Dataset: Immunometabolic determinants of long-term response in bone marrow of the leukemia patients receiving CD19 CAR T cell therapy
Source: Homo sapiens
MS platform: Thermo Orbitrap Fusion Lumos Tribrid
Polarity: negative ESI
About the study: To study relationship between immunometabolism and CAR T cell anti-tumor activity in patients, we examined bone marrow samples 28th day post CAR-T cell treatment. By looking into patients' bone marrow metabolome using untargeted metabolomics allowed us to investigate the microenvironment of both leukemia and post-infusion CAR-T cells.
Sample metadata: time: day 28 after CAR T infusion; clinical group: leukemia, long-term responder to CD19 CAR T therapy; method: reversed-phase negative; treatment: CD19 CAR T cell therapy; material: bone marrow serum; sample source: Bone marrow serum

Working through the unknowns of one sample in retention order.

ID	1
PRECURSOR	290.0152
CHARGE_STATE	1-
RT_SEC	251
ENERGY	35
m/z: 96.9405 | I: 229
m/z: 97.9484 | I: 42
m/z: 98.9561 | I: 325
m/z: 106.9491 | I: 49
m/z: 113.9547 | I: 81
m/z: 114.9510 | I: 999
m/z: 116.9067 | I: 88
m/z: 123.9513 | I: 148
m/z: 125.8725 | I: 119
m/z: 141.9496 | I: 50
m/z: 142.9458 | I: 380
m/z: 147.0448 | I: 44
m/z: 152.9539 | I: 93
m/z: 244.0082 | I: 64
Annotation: Likely inorganic or metal-containing ion. (p = 0.80)

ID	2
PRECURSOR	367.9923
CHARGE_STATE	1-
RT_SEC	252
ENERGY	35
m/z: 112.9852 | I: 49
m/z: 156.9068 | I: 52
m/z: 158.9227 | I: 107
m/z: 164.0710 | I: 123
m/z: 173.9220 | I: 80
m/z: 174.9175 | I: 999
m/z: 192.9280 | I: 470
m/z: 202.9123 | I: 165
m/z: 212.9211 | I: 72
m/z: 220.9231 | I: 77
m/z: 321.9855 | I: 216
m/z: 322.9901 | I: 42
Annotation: Likely inorganic or metal-containing ion. (p = 0.65)

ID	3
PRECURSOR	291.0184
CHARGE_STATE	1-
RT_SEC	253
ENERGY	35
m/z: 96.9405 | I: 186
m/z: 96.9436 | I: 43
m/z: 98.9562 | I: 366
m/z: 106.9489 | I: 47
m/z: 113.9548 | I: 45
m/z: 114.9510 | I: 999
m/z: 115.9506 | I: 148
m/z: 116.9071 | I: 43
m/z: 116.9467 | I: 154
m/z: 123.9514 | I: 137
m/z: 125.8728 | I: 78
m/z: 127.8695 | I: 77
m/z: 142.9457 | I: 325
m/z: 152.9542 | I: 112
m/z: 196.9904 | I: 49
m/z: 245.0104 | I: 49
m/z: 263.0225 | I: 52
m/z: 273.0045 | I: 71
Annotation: Likely inorganic or metal-containing ion. (p = 0.80)

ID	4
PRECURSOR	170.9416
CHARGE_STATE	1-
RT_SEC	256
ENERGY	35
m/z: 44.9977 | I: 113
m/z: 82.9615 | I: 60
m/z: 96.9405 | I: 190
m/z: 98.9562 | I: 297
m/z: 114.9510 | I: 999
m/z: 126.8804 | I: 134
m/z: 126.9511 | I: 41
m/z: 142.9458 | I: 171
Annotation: Likely inorganic or metal-containing ion. (p = 0.80)

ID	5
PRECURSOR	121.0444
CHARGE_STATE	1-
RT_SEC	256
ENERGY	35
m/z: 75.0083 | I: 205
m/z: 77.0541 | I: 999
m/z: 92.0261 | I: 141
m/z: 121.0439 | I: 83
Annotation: Losses from the precursor: CO2 to 77.0541.

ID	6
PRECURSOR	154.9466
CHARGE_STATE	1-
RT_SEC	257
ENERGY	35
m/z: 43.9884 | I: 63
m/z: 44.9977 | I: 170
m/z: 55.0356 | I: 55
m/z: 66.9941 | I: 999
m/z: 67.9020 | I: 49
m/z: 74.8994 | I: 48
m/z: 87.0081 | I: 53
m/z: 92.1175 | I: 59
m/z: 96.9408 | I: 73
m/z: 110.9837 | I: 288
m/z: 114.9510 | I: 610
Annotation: Likely inorganic or metal-containing ion. (p = 0.80)

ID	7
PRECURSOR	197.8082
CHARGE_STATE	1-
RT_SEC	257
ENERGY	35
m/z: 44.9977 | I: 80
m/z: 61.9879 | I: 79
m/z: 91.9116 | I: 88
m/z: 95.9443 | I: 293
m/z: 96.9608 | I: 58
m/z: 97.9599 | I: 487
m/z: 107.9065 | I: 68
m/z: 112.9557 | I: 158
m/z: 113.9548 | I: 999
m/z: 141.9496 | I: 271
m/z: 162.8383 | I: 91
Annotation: Likely inorganic or metal-containing ion. (p = 0.80) The spectrum may be mixed.

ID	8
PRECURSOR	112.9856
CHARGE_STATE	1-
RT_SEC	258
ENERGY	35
m/z: 44.9977 | I: 576
m/z: 68.9953 | I: 999 [CF3- loss of CO2]
Annotation: Likely Trifluoroacetic acid, O=C(O)C(F)(F)F (C2HF3O2, [M-H]-). Likely class: Carboxylic acids and derivatives. (p = 0.81).
Chance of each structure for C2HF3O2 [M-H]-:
  81% Trifluoroacetic acid, O=C(O)C(F)(F)F
  19% other
